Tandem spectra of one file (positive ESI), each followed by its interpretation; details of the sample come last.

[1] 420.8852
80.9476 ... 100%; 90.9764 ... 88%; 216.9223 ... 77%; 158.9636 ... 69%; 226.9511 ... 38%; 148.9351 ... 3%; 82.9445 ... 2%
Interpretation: Likely inorganic or metal-containing ion. Elutes at 377 s.

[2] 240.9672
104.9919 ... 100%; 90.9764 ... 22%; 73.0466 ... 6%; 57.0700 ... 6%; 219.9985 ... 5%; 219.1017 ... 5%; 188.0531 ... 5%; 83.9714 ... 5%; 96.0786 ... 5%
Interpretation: Likely salt cluster ion: C4H3O4F3Na3+. Elutes at 379 s.

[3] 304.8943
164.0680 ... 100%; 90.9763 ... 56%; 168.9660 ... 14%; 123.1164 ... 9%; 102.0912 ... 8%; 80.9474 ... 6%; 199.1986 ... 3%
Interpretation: Fragments with one fitting formula: 102.0912 C5H12NO+. Elutes at 379 s.

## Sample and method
Sample origin: Homo sapiens
Instrument: Orbitrap Eclipse
Material: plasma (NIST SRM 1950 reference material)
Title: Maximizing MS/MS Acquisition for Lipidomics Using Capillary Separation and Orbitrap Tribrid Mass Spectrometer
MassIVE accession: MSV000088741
